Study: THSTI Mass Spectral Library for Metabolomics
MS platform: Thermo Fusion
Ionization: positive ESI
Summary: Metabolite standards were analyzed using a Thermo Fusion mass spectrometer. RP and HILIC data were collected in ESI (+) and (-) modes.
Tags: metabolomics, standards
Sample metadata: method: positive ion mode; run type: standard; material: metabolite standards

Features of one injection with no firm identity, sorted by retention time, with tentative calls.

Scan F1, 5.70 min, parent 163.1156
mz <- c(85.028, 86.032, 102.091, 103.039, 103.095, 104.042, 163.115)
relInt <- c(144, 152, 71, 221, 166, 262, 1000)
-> Ion formula probably C7H16NO3+. What was isolated is the M+1 isotope of that ion.

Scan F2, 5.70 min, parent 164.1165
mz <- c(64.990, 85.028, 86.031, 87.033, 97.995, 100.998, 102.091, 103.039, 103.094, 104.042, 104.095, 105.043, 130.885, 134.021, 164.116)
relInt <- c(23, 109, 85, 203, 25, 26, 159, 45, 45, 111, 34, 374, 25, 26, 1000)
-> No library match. Formula: undetermined. Losses from the precursor: C3H9N to 105.043. By mass alone: 102.091 C5H12NO+.

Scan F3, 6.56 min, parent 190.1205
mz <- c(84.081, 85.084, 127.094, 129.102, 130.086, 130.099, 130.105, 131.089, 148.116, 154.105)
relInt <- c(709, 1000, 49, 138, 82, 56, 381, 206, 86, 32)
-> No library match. Formula: undetermined. By mass alone: 84.081 C5H10N+. Possible markers: 84.081 (lysine or pipecolate immonium).

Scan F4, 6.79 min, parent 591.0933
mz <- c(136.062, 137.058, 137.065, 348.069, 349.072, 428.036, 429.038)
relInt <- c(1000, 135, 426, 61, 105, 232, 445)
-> [M+H]+ of C16H25N5O15P2; probably Adp-glucose, Nc1ncnc2c1ncn2C1OC(COP(=O)(O)OP(=O)(O)OC2OC(CO)C(O)C(O)C2O)C(O)C1O or a near isomer. What was isolated is the M+1 isotope of that ion. Estimated probability 0.83.

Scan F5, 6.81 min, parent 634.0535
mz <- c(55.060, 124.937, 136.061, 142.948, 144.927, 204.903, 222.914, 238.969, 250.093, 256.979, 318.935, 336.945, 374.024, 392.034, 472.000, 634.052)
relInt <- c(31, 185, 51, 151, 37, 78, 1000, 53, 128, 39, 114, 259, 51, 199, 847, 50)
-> Reads as inorganic or metal-containing ion. Estimated probability 0.80.

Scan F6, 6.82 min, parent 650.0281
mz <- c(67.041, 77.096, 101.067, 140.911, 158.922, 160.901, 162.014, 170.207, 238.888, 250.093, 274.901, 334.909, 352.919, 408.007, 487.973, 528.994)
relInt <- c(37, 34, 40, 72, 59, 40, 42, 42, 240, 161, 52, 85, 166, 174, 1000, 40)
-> Ion formula probably C16H24KN5NaO15P2+. This ion alone may not settle the call. Estimated probability 0.74.
Fragment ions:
- 162.014 = C3H4N3O5+

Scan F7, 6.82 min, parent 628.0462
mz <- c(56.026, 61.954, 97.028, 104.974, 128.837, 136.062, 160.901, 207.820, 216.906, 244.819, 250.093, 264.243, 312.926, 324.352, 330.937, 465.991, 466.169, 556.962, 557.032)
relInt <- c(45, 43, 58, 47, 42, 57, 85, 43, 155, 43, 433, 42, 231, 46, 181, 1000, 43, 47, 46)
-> [M+K]+ of C16H25N5O15P2; a weak lead is Adp-glucose, Nc1ncnc2c1ncn2C1OC(COP(=O)(O)OP(=O)(O)OC2OC(CO)C(O)C(O)C2O)C(O)C1O or something close to it. Estimated probability 0.60.
Fragment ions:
- 97.028 = C5H5O2+
- 136.062 = C5H6N5+
- 330.937 = C5H10KO10P2+
Chance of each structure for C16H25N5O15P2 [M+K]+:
- 39% Adp-glucose, Nc1ncnc2c1ncn2C1OC(COP(=O)(O)OP(=O)(O)OC2OC(CO)C(O)C(O)C2O)C(O)C1O
- 61% none of these

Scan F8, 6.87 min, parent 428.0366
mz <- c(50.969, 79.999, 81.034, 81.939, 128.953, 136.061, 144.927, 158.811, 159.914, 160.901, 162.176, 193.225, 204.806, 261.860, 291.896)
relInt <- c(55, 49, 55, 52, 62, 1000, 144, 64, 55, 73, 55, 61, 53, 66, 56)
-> [M+H]+ of C10H15N5O10P2; a weak lead is Adenosine 3',5'-diphosphate, Nc1ncnc2c1ncn2C1OC(COP(=O)(O)O)C(OP(=O)(O)O)C1O or something close to it. Likely class: Purine nucleotides. Estimated probability 0.60.
Fragment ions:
- 81.034 = C5H5O+
- 136.061 = C5H6N5+
Chance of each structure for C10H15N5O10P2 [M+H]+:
- 22% Adenosine 3',5'-diphosphate, Nc1ncnc2c1ncn2C1OC(COP(=O)(O)O)C(OP(=O)(O)O)C1O
- 6% adenosine-2'-5'-diphosphate, Nc1ncnc2c1ncn2C1OC(COP(=O)(O)O)C(O)C1OP(=O)(O)O
- 4% Adenosine 5'-diphosphate, Nc1ncnc2c1ncn2C1OC(COP(=O)(O)OP(=O)(O)O)C(O)C1O
- 68% none of these

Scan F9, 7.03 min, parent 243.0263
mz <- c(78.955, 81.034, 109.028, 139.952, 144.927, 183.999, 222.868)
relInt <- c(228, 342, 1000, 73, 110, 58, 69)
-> Ion formula probably C6H12O8P+. Estimated probability 0.68.
Fragment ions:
- 81.034 = C5H5O+ (CH7O7P lost)
- 109.028 = C6H5O2+ (H7O6P lost)
Chance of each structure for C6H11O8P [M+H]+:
- 28% Inositol cyclic phosphate, O=P1(O)OC2C(O)C(O)C(O)C(O)C2O1
- 6% O=CC1OC(COP(=O)(O)O)C(O)C1O
- 66% none of these

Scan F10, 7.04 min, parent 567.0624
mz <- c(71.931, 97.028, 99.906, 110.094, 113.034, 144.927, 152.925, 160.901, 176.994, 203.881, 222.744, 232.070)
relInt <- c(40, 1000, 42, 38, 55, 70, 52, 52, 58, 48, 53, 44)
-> [M+H]+ of C15H24N2O17P2; a weak lead is Uridine diphosphate glucose, O=c1nc(O)ccn1C1OC(COP(=O)(O)OP(=O)(O)OC2OC(CO)C(O)C(O)C2O)C(O)C1O or something close to it. Likely class: Pyrimidine nucleotides. This ion alone may not settle the call. Estimated probability 0.56.
Fragment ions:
- 97.028 = C5H5O2+
- 113.034 = C4H5N2O2+
- 176.994 = C5H6O5P+

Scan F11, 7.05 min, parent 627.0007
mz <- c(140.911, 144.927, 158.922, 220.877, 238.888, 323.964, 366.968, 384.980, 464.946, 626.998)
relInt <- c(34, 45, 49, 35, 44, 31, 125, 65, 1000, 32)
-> Ion formula C15H23KN2NaO17P2+; adduct and structure open. This ion alone may not settle the call.

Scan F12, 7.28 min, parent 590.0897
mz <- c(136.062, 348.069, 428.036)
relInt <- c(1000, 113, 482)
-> [M+H]+ of C16H25N5O15P2; probably Adp-glucose, Nc1ncnc2c1ncn2C1OC(COP(=O)(O)OP(=O)(O)OC2OC(CO)C(O)C(O)C2O)C(O)C1O or a near isomer. Estimated probability 0.90.
Fragment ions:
- 136.062 = C5H6N5+
- 428.036 = C10H16N5O10P2+ (C6H10O5 lost)
Chance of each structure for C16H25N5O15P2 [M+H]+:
- 50% Adp-glucose, Nc1ncnc2c1ncn2C1OC(COP(=O)(O)OP(=O)(O)OC2OC(CO)C(O)C(O)C2O)C(O)C1O
- 4% Nc1ncnc2c1ncn2C1OC(COP(=O)(O)OP(=O)(O)OCC2OC(O)C(O)C(O)C2O)C(O)C1O
- 3% Nc1ncnc2c1ncn2C1OC(COP(=O)(OC(CO)C(O)C(O)C(O)C=O)OP(=O)(O)O)C(O)C1O
- 43% none of these

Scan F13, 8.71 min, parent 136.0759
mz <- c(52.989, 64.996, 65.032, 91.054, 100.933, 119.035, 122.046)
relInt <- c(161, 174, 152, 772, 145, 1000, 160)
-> Ion formula probably C8H10NO+.
